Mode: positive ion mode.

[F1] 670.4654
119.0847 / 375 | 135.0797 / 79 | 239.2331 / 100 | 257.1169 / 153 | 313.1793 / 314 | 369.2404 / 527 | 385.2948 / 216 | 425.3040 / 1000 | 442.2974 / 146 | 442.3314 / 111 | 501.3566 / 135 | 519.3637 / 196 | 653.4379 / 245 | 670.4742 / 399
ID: Neutral losses: NH3 to 653.4379. Tentative formulas, best first: C40H64NO7+ 0.70. Under C40H64NO7+: fragment formulas: 653.4379 C40H61O7+, 519.3637 C31H51O6+, 501.3566 C31H49O5+, 442.3314 C28H44NO3+, 442.2974 C27H40NO4+, 425.3040 C28H41O3+, 385.2948 C22H41O5+, 369.2404 C24H33O3+, 313.1793 C20H25O3+, 257.1169 C16H17O3+, 135.0797 C9H11O+, 119.0847 C9H11+. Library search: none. Elutes at 308 s.

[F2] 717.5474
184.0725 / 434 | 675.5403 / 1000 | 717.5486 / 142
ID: Likely formula C39H77N2O7P ([M+H]+, ion C39H78N2O7P+). (p = 0.79). Elutes at 309 s.
Fragment ions: 717.5486 C39H78N2O7P+ (precursor); 675.5403 C37H76N2O6P+ (loss of C2H2O); 184.0725 C5H15NO4P+

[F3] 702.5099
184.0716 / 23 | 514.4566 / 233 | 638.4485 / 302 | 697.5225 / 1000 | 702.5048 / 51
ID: Best ion formula, uncertain: C38H73NO8P+. This scan alone may not settle the call. Much of the strong signal is not assigned to this ion. Elutes at 310 s.

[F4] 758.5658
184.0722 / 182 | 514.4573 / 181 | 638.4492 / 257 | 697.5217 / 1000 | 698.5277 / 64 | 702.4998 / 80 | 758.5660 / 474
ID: Likely formula C42H80NO8P ([M+H]+, ion C42H81NO8P+). Elutes at 311 s.

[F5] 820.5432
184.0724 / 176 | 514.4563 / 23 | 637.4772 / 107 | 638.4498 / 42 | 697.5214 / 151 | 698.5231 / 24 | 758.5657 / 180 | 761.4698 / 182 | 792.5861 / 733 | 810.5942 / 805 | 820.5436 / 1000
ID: Best ion formula, uncertain: C44H80NNaO9P+. Elutes at 311 s.

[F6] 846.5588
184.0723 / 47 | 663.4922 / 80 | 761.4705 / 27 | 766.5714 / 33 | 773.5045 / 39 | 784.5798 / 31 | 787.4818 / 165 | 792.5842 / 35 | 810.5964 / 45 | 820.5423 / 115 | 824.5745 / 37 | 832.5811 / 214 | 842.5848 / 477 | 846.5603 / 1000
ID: Best ion formula, uncertain: C46H82NNaO9P+. Elutes at 312 s.

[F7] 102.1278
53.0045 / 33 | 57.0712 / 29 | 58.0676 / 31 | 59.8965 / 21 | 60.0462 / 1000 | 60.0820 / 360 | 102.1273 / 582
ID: Best ion formula, uncertain: C6H16N+. Elutes at 313 s.

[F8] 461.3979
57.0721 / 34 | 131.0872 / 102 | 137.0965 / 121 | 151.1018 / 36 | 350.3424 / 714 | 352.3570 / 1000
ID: Best ion formula, uncertain: C30H53O3+. This scan alone may not settle the call. Much of the strong signal is not assigned to this ion. Elutes at 313 s.

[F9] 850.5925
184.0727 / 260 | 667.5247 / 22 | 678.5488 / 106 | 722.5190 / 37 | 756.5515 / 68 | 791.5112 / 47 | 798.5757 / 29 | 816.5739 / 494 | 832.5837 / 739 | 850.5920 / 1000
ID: Tentatively the lipid PC 40:6;O (C48H84NO9P, [M+H]+). (p = 0.55). Elutes at 315 s.
Fragment ions: 850.5920 C48H85NO9P+ (precursor); 832.5837 C48H83NO8P+ (loss of H2O); 756.5515 C42H79NO8P+ (loss of C6H6O); 184.0727 C5H15NO4P+

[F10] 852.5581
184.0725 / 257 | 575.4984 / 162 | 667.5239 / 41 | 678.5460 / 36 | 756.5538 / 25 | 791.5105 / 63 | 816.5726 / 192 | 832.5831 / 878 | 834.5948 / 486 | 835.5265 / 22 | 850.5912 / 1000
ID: Best ion formula, uncertain: C43H83NO13P+. Much of the strong signal is not assigned to this ion. Elutes at 315 s.

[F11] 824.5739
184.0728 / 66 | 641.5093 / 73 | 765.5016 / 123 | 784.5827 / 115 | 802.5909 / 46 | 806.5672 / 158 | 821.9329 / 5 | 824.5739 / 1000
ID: Neutral losses: H2O to 806.5672, C3H9N to 765.5016. Formula: undetermined. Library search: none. Elutes at 317 s.

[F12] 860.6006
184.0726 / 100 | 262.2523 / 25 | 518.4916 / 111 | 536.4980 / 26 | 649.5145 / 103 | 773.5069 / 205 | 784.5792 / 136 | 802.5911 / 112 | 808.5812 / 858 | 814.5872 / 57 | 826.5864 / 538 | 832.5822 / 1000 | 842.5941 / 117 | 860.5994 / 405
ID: Tentatively the lipid Hex2Cer 34:2;O2 (C46H85NO13, [M+H]+). This scan alone may not settle the call. (p = 0.69). Elutes at 325 s.
Fragment ions: 860.5994 C46H86NO13+ (precursor); 842.5941 C46H84NO12+ (loss of H2O); 832.5822 C44H82NO13+ (loss of C2H4); 808.5812 C42H82NO13+ (loss of C4H4); 784.5792 C40H82NO13+ (loss of C6H4); 773.5069 C41H73O13+ (loss of C5H13N); 649.5145 C43H69O4+; 518.4916 C34H64NO2+

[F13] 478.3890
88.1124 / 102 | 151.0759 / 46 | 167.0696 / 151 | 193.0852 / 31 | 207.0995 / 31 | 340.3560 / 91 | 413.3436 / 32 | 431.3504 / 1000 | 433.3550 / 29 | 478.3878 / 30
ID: Best ion formula, uncertain: C29H52NO4+. This scan alone may not settle the call. (p = 0.54). Elutes at 326 s.
Fragment ions: 478.3878 C29H52NO4+ (precursor); 431.3504 C28H47O3+ (loss of CH5NO); 340.3560 C22H46NO+; 167.0696 C9H11O3+; 151.0759 C9H11O2+; 88.1124 C5H14N+

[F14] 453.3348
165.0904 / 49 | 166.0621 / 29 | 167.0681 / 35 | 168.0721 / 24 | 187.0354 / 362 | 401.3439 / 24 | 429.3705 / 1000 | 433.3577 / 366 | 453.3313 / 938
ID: Best ion formula, uncertain: C28H46NaO3+. This ion alone may not settle the call. Much of the strong signal is not assigned to this ion. Elutes at 332 s.

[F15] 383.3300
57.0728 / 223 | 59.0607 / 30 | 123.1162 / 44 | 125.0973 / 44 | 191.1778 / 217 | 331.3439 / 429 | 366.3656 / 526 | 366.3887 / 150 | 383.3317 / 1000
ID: Fragments with one fitting formula: 123.1162 C9H15+, 59.0607 C2H7N2+. Formula: undetermined. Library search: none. Elutes at 333 s.

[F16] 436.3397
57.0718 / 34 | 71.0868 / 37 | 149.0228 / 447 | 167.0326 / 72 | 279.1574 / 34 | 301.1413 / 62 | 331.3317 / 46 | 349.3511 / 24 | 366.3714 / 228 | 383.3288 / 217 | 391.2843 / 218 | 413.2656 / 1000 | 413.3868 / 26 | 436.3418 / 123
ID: Ion formula C26H46NO4+; adduct and structure open. This scan alone may not settle the call. Much of the strong signal is not assigned to this ion. Elutes at 333 s.

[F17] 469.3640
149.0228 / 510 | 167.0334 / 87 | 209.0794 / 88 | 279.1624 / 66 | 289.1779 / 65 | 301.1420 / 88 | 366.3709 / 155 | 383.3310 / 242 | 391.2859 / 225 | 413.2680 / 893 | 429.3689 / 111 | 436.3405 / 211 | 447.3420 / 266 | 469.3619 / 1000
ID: Ion formula C29H50NaO3+; adduct and structure open. This scan alone may not settle the call. Elutes at 334 s.

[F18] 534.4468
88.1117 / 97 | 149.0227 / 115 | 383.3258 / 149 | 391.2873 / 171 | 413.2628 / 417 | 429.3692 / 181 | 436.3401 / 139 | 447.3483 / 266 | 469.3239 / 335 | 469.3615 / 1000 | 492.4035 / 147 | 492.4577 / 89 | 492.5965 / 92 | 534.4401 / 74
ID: Best ion formula, uncertain: C33H60NO4+. This scan alone may not settle the call. Much of the strong signal is not assigned to this ion. Elutes at 334 s.

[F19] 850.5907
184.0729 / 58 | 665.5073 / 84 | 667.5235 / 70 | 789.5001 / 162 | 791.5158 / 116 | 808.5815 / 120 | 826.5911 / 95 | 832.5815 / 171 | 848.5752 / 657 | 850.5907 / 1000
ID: Neutral losses: H2O to 832.5815, C2H2O to 808.5815, C3H9N to 791.5158. Formula: undetermined. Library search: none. Elutes at 335 s.

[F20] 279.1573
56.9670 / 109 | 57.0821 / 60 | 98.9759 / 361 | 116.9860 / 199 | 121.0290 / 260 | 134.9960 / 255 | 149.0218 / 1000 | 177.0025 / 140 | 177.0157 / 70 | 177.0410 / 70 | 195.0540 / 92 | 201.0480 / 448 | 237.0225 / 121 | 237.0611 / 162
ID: Likely formula C16H22O4 ([M+H]+, ion C16H23O4+). Elutes at 336 s.

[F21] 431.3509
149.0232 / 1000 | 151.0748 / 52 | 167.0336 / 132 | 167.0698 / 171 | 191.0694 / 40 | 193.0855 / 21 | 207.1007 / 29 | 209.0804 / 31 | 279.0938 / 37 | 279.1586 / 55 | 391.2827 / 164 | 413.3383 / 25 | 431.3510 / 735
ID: Best ion formula, uncertain: C28H47O3+. (p = 0.71). Elutes at 336 s.
Fragment ions: 431.3510 C28H47O3+ (precursor); 167.0698 C9H11O3+; 151.0748 C9H11O2+; 149.0232 C8H5O3+

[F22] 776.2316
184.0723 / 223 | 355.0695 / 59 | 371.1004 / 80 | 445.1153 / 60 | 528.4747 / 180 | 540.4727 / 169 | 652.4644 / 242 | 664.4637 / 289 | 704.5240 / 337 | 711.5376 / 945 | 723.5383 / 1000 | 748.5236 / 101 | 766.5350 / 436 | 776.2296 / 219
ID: Reads as siloxane background ion. This scan alone may not settle the call. (p = 0.93). Elutes at 337 s.

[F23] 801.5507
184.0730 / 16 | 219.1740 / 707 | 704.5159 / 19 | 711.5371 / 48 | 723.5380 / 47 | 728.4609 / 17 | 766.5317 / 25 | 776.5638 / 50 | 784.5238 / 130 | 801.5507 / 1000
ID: Best ion formula, uncertain: C48H73N4O6+. (p = 0.64). Elutes at 337 s.
Fragment ions: 801.5507 C48H73N4O6+ (precursor); 784.5238 C48H70N3O6+ (loss of NH3); 219.1740 C15H23O+
Chance of each structure for C48H69N3O6 [M+NH4]+: Irganox 3114, CC(C)(C)c1cc(Cn2c(=O)n(Cc3cc(C(C)(C)C)c(O)c(C(C)(C)C)c3)c(=O)n(Cc3cc(C(C)(C)C)c(O)c(C(C)(C)C)c3)c2=O)cc(C(C)(C)C)c1O (0.30); not listed (0.70)

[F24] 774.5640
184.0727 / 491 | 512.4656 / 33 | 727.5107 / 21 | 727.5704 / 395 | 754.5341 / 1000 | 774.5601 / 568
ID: Best ion formula, uncertain: C42H81NO9P+. This scan alone may not settle the call. Elutes at 339 s.

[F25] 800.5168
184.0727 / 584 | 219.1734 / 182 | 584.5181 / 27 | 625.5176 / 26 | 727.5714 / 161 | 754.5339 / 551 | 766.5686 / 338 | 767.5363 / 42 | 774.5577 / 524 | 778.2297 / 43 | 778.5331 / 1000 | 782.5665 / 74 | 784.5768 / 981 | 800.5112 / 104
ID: Best ion formula, uncertain: C44H76NNaO8P+. This ion alone may not settle the call. Much of the strong signal is not assigned to this ion. Elutes at 339 s.

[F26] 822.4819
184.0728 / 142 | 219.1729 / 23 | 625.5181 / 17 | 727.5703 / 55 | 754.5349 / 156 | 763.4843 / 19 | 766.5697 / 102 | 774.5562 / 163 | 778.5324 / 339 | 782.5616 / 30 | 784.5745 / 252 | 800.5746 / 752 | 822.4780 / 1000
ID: Best ion formula, uncertain: C48H69KN3O6+. This ion alone may not settle the call. Much of the strong signal is not assigned to this ion. Elutes at 339 s.

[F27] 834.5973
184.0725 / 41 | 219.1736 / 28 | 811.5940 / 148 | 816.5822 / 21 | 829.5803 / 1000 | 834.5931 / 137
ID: Best ion formula, uncertain: C48H85NO8P+. Much of the strong signal is not assigned to this ion. Elutes at 340 s.

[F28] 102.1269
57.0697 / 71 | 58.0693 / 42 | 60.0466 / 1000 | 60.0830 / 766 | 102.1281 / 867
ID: Best ion formula, uncertain: C6H16N+. Much of the strong signal is not assigned to this ion. Elutes at 341 s.

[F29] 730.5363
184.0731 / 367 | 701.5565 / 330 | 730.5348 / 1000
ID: Likely formula C40H76NO8P ([M+H]+, ion C40H77NO8P+). Likely class: Glycerophospholipids. This scan alone may not settle the call. (p = 0.82). Elutes at 341 s.
Fragment ions: 730.5348 C40H77NO8P+ (precursor); 184.0731 C5H15NO4P+

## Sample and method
Source: Homo sapiens
Material: plasma
Dataset: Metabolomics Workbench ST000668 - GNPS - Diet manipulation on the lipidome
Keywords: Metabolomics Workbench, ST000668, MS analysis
